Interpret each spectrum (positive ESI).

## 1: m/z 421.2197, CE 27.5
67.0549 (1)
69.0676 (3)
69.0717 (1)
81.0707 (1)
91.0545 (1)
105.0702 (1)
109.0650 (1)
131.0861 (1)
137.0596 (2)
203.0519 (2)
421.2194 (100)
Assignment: Best ion formula, uncertain: C21H34NaO7+.
Peak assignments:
  67.0549: C5H7+
  81.0707: C6H9+
  91.0545: C7H7+
  105.0702: C8H9+
  109.0650: C7H9O+
  131.0861: C10H11+
  137.0596: C8H9O2+
  421.2194: C21H34NaO7+ precursor

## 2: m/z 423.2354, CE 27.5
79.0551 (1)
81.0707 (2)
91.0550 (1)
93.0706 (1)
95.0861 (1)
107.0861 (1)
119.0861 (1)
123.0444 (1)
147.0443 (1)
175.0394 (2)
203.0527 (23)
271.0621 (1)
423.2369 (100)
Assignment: Best ion formula, uncertain: C21H36NaO7+. The call may need more than this one scan.
Peak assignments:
  79.0551: C6H7+
  81.0707: C6H9+
  91.0550: C7H7+
  93.0706: C7H9+
  95.0861: C7H11+
  107.0861: C8H11+
  119.0861: C9H11+
  123.0444: C7H7O2+
  147.0443: C9H7O2+
  175.0394: C10H7O3+
  203.0527: C6H12NaO6+
  423.2369: C21H36NaO7+ precursor

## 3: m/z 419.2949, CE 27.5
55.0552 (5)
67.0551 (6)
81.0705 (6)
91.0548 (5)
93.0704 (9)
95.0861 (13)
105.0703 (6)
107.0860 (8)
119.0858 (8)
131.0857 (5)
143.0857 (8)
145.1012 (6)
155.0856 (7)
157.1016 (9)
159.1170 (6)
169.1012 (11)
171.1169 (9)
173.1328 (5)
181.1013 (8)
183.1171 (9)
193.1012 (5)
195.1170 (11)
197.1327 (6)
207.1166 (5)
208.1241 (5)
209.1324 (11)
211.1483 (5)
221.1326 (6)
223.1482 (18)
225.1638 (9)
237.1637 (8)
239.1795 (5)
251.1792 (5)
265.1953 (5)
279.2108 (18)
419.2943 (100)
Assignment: Best ion formula, uncertain: C29H39O2+.
Peak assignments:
  55.0552: C4H7+
  67.0551: C5H7+
  81.0705: C6H9+
  91.0548: C7H7+
  93.0704: C7H9+
  95.0861: C7H11+
  105.0703: C8H9+
  107.0860: C8H11+
  119.0858: C9H11+
  131.0857: C10H11+
  143.0857: C11H11+
  145.1012: C11H13+
  155.0856: C12H11+
  157.1016: C12H13+
  159.1170: C12H15+
  169.1012: C13H13+
  171.1169: C13H15+
  173.1328: C13H17+
  181.1013: C14H13+
  183.1171: C14H15+
  193.1012: C15H13+
  195.1170: C15H15+
  197.1327: C15H17+
  207.1166: C16H15+
  208.1241: C16H16+•
  209.1324: C16H17+
  211.1483: C16H19+
  221.1326: C17H17+
  223.1482: C17H19+
  225.1638: C17H21+
  237.1637: C18H21+
  239.1795: C18H23+
  251.1792: C19H23+
  265.1953: C20H25+
  279.2108: C21H27+
  419.2943: C29H39O2+ precursor

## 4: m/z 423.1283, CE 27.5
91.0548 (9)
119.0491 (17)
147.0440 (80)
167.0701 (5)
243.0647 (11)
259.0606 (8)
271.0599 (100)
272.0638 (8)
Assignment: Best ion formula, uncertain: C20H23O10+. Class: Cinnamic acids and derivatives.
Peak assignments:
  91.0548: C7H7+
  119.0491: C8H7O+
  147.0440: C9H7O2+
  167.0701: C9H11O3+
  243.0647: C14H11O4+
  259.0606: C14H11O5+
  271.0599: C15H11O5+

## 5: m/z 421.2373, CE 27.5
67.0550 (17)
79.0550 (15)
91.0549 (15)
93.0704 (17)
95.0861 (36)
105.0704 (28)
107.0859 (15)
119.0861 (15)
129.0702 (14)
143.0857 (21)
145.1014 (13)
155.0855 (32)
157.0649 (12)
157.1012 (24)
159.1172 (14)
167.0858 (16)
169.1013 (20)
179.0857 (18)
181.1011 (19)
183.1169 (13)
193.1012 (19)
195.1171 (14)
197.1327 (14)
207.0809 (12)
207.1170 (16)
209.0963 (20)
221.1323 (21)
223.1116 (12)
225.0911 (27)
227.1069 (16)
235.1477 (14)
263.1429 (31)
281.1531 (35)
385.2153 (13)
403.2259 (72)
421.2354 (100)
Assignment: Low-mass fragments fit 169.1013 C13H13+, 159.1172 C12H15+, 157.1012 C12H13+, 155.0855 C12H11+, 145.1014 C11H13+, 143.0857 C11H11+, 129.0702 C10H9+, 119.0861 C9H11+, 107.0859 C8H11+, 105.0704 C8H9+, 95.0861 C7H11+, 93.0704 C7H9+, 91.0549 C7H7+. Possible markers: 91.0549 (benzyl or tropylium). No formula scored well. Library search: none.

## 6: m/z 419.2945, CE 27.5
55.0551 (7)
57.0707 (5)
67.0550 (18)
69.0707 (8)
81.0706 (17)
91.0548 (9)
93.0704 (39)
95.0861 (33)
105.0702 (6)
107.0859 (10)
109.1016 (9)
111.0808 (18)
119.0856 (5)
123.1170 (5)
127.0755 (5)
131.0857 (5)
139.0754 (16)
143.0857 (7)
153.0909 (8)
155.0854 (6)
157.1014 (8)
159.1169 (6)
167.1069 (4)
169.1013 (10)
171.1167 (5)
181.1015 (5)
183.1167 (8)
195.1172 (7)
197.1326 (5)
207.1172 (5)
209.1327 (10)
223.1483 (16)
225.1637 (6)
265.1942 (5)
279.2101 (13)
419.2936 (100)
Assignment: Best ion formula, uncertain: C29H39O2+.
Peak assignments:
  55.0551: C4H7+
  57.0707: C4H9+
  67.0550: C5H7+
  69.0707: C5H9+
  81.0706: C6H9+
  91.0548: C7H7+
  93.0704: C7H9+
  95.0861: C7H11+
  105.0702: C8H9+
  107.0859: C8H11+
  109.1016: C8H13+
  111.0808: C7H11O+
  119.0856: C9H11+
  123.1170: C9H15+
  127.0755: C7H11O2+
  131.0857: C10H11+
  139.0754: C8H11O2+
  143.0857: C11H11+
  153.0909: C9H13O2+
  155.0854: C12H11+
  157.1014: C12H13+
  159.1169: C12H15+
  167.1069: C10H15O2+
  169.1013: C13H13+
  171.1167: C13H15+
  181.1015: C14H13+
  183.1167: C14H15+
  195.1172: C15H15+
  197.1326: C15H17+
  207.1172: C16H15+
  209.1327: C16H17+
  223.1483: C17H19+
  225.1637: C17H21+
  419.2936: C29H39O2+ precursor

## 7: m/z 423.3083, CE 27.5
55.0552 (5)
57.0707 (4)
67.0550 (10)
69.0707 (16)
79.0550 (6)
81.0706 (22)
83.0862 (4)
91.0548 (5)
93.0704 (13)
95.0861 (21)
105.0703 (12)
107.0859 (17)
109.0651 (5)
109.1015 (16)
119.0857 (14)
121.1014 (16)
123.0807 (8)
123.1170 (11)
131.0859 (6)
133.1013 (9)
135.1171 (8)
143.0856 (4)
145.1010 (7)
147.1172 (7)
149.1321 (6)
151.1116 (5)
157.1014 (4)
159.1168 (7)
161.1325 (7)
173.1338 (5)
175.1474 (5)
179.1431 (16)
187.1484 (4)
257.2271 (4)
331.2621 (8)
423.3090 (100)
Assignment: Low-mass fragments fit 161.1325 C12H17+, 159.1168 C12H15+, 157.1014 C12H13+, 151.1116 C10H15O+, 147.1172 C11H15+, 145.1010 C11H13+, 143.0856 C11H11+, 135.1171 C10H15+, 133.1013 C10H13+, 131.0859 C10H11+, 123.1170 C9H15+, 123.0807 C8H11O+, 121.1014 C9H13+, 119.0857 C9H11+, 109.1015 C8H13+, 109.0651 C7H9O+, 107.0859 C8H11+, 105.0703 C8H9+, 95.0861 C7H11+, 93.0704 C7H9+, 91.0548 C7H7+. Possible markers: 91.0548 (benzyl or tropylium). No formula scored well. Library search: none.

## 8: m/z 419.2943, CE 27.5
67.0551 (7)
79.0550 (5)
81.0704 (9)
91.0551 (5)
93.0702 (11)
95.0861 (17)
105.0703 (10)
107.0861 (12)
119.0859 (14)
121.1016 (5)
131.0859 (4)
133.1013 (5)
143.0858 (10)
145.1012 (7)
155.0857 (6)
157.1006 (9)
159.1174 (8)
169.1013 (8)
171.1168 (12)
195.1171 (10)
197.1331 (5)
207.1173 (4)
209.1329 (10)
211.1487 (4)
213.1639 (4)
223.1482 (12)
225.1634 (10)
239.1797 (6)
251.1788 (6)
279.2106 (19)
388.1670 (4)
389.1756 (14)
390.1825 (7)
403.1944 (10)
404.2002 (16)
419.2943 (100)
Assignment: Low-mass fragments fit 171.1168 C13H15+, 169.1013 C13H13+, 159.1174 C12H15+, 155.0857 C12H11+, 145.1012 C11H13+, 143.0858 C11H11+, 133.1013 C10H13+, 131.0859 C10H11+, 121.1016 C9H13+, 119.0859 C9H11+, 107.0861 C8H11+, 105.0703 C8H9+, 95.0861 C7H11+, 93.0702 C7H9+, 81.0704 C6H9+. No formula scored well. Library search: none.

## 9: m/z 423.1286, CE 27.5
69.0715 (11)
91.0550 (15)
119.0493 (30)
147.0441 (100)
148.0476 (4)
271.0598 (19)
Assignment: C20H23O10+; most likely C20H22O10 as [M+H]+. No structure assigned. Class: Cinnamic acids and derivatives.
Peak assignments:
  91.0550: C7H7+
  119.0493: C8H7O+
  147.0441: C9H7O2+
  271.0598: C15H11O5+

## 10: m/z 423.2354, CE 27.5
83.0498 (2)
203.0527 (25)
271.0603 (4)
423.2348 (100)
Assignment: C21H36NaO7+; most likely C21H36O7 as [M+Na]+. No structure assigned.
Peak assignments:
  83.0498: C5H7O+
  203.0527: C6H12NaO6+
  423.2348: C21H36NaO7+ precursor

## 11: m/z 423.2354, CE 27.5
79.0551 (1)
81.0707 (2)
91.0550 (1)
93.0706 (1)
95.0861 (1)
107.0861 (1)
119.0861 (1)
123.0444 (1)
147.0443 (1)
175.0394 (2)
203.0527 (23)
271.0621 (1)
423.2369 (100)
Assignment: Best ion formula, uncertain: C21H36NaO7+. The call may need more than this one scan.
Peak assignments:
  79.0551: C6H7+
  81.0707: C6H9+
  91.0550: C7H7+
  93.0706: C7H9+
  95.0861: C7H11+
  107.0861: C8H11+
  119.0861: C9H11+
  123.0444: C7H7O2+
  147.0443: C9H7O2+
  175.0394: C10H7O3+
  203.0527: C6H12NaO6+
  423.2369: C21H36NaO7+ precursor

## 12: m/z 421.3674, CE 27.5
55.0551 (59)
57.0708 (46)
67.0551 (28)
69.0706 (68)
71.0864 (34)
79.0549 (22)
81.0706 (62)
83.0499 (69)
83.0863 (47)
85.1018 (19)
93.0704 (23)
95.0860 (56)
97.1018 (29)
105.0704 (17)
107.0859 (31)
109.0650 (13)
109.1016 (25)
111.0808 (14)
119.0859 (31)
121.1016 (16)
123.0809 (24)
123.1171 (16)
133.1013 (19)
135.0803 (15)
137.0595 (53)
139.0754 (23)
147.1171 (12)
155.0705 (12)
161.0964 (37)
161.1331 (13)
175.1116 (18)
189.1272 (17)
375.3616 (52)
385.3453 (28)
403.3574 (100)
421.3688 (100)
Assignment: C27H49O3+; most likely C27H48O3 as [M+H]+. No structure assigned.
Peak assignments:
  55.0551: C4H7+
  57.0708: C4H9+
  67.0551: C5H7+
  69.0706: C5H9+
  71.0864: C5H11+
  79.0549: C6H7+
  81.0706: C6H9+
  83.0499: C5H7O+
  83.0863: C6H11+
  85.1018: C6H13+
  93.0704: C7H9+
  95.0860: C7H11+
  97.1018: C7H13+
  105.0704: C8H9+
  107.0859: C8H11+
  109.0650: C7H9O+
  109.1016: C8H13+
  111.0808: C7H11O+
  119.0859: C9H11+
  121.1016: C9H13+
  123.0809: C8H11O+
  123.1171: C9H15+
  133.1013: C10H13+
  135.0803: C9H11O+
  137.0595: C8H9O2+
  139.0754: C8H11O2+
  147.1171: C11H15+
  155.0705: C8H11O3+
  161.0964: C11H13O+
  161.1331: C12H17+
  175.1116: C12H15O+
  189.1272: C13H17O+
  403.3574: C27H47O2+ loss of H2O
  421.3688: C27H49O3+ precursor

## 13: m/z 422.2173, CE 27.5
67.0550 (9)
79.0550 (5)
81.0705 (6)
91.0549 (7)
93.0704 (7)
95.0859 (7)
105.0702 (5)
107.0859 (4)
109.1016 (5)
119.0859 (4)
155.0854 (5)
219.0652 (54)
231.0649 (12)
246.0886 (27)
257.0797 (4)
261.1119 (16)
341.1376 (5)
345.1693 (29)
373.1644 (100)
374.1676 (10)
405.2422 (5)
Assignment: Best ion formula, uncertain: C22H32NO7+.
Peak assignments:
  67.0550: C5H7+
  79.0550: C6H7+
  81.0705: C6H9+
  91.0549: C7H7+
  93.0704: C7H9+
  95.0859: C7H11+
  105.0702: C8H9+
  107.0859: C8H11+
  109.1016: C8H13+
  119.0859: C9H11+
  155.0854: C12H11+
  219.0652: C12H11O4+
  231.0649: C13H11O4+
  246.0886: C14H14O4+•
  261.1119: C15H17O4+
  345.1693: C20H25O5+ loss of C2H7NO2
  373.1644: C21H25O6+ loss of CH7NO

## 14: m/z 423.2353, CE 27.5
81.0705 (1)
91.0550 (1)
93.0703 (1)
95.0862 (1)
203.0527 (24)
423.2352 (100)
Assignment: C21H36NaO7+; most likely C21H36O7 as [M+Na]+. No structure assigned.
Peak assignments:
  81.0705: C6H9+
  91.0550: C7H7+
  93.0703: C7H9+
  95.0862: C7H11+
  203.0527: C6H12NaO6+
  423.2352: C21H36NaO7+ precursor

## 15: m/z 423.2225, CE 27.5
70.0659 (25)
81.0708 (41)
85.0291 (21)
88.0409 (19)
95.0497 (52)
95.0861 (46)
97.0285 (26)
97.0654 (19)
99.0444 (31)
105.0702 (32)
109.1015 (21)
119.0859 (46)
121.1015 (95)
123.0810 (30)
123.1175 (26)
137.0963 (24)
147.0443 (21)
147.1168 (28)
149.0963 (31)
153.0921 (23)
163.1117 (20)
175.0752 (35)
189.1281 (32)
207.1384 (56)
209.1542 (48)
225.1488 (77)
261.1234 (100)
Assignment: Low-mass fragments fit 163.1117 C11H15O+, 149.0963 C10H13O+, 147.1168 C11H15+, 137.0963 C9H13O+, 123.1175 C9H15+, 123.0810 C8H11O+, 121.1015 C9H13+, 119.0859 C9H11+, 109.1015 C8H13+, 105.0702 C8H9+, 99.0444 C5H7O2+, 97.0654 C6H9O+, 97.0285 C5H5O2+, 95.0861 C7H11+, 95.0497 C6H7O+. No formula scored well. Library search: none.

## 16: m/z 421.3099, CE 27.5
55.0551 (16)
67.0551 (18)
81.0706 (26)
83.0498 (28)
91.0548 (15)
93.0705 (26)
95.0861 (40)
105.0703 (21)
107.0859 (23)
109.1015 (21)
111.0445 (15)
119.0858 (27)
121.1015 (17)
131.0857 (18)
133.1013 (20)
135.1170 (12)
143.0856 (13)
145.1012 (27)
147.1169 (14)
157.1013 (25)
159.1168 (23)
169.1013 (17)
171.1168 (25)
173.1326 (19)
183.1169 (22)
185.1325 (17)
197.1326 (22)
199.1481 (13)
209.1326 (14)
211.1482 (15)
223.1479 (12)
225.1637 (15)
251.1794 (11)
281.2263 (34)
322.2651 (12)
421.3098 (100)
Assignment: Best ion formula, uncertain: C29H41O2+.
Peak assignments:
  55.0551: C4H7+
  67.0551: C5H7+
  81.0706: C6H9+
  83.0498: C5H7O+
  91.0548: C7H7+
  93.0705: C7H9+
  95.0861: C7H11+
  105.0703: C8H9+
  107.0859: C8H11+
  109.1015: C8H13+
  111.0445: C6H7O2+
  119.0858: C9H11+
  121.1015: C9H13+
  131.0857: C10H11+
  133.1013: C10H13+
  135.1170: C10H15+
  143.0856: C11H11+
  145.1012: C11H13+
  147.1169: C11H15+
  157.1013: C12H13+
  159.1168: C12H15+
  169.1013: C13H13+
  171.1168: C13H15+
  173.1326: C13H17+
  183.1169: C14H15+
  185.1325: C14H17+
  197.1326: C15H17+
  199.1481: C15H19+
  209.1326: C16H17+
  211.1482: C16H19+
  223.1479: C17H19+
  225.1637: C17H21+
  251.1794: C19H23+
  281.2263: C21H29+
  322.2651: C24H34+•
  421.3098: C29H41O2+ precursor

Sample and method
Organism listed for the study: Schisandra chinensis
Acquired on: Q Exactive
Project: Reference metabolome of Schisandra chinensis, several tissues, redundant spectra removed
